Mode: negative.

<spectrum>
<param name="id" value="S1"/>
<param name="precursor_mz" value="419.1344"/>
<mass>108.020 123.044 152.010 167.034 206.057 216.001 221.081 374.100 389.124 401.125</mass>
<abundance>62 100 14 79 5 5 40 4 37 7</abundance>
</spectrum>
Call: Ion C21H23O9-, likely [M-H]- of C21H24O9; structure open.

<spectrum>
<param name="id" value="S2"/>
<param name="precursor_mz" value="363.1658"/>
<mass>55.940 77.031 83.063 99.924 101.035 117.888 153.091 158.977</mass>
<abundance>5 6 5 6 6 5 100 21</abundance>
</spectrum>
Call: Composition C16H27O9-; not identified further. A better scan would help confirm this.

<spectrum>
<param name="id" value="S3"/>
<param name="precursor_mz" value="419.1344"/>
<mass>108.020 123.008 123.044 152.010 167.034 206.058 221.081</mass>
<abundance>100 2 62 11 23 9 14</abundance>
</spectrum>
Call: Tentative composition C21H23O9-.

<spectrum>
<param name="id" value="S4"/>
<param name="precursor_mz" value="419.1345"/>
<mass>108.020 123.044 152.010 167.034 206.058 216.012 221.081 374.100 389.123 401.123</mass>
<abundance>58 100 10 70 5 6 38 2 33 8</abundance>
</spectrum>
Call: Ion C21H23O9-, likely [M-H]- of C21H24O9; structure open.

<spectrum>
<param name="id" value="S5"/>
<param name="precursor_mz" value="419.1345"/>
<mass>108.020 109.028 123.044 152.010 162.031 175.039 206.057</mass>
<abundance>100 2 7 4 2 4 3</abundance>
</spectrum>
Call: Tentative composition C21H23O9-. A better scan would help confirm this.

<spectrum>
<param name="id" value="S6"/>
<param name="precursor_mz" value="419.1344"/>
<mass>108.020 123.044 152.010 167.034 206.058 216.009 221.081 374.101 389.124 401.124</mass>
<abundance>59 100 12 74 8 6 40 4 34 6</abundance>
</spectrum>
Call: Ion C21H23O9-, likely [M-H]- of C21H24O9; structure open.

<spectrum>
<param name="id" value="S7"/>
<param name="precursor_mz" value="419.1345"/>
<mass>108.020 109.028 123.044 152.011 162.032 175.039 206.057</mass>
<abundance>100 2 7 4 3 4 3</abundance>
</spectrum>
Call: Tentative composition C21H23O9-. A better scan would help confirm this.

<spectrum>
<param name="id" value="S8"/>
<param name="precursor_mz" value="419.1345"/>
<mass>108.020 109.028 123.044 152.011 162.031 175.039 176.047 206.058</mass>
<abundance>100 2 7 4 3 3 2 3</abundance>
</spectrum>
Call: Tentative composition C21H23O9-. A better scan would help confirm this.

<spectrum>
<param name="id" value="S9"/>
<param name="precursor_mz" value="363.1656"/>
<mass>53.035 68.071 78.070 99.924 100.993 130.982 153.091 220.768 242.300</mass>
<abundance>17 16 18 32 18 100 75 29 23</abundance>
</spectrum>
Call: Tentative composition C16H27O9-. A better scan would help confirm this. Some main peaks are unassigned, so the spectrum may be mixed.

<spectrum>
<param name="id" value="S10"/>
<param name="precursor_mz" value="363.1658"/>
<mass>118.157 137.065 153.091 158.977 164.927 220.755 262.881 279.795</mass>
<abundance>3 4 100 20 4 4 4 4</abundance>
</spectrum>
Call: Composition C16H27O9-; not identified further.

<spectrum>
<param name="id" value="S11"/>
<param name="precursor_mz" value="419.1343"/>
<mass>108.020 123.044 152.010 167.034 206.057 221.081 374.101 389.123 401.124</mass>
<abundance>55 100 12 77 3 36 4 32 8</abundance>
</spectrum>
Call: Ion C21H23O9-, likely [M-H]- of C21H24O9; structure open.

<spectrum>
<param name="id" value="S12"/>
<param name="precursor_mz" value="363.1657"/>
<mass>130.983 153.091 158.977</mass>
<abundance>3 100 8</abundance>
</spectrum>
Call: Tentative composition C16H27O9-.

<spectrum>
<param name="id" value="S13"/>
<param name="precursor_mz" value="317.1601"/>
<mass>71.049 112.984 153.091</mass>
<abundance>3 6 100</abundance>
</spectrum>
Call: Tentative composition C15H25O7-. This ion alone may not settle the call.

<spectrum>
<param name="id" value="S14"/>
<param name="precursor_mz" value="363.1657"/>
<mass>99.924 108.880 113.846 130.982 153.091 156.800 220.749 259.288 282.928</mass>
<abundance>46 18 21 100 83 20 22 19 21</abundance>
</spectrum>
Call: Tentative composition C16H27O9-. A better scan would help confirm this. Some main peaks are unassigned, so the spectrum may be mixed.

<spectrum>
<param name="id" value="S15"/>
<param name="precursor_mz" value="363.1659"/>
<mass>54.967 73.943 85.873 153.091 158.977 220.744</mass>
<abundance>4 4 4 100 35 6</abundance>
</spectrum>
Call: Composition C16H27O9-; not identified further.

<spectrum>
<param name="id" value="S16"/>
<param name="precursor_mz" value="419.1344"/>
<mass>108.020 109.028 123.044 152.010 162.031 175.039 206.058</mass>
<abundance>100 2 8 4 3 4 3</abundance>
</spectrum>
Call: Tentative composition C21H23O9-. A better scan would help confirm this.

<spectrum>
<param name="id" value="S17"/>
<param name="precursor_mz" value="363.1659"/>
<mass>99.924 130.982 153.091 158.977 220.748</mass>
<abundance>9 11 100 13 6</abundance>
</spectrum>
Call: Tentative composition C16H27O9-.

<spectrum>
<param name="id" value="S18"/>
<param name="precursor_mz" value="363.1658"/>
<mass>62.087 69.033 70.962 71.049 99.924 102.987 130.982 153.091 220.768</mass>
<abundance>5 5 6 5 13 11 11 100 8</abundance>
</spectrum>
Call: Tentative composition C16H27O9-.

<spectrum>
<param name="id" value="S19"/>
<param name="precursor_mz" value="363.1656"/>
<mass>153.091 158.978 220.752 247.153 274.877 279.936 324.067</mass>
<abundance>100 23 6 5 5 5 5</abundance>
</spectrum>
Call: Composition C16H27O9-; not identified further.
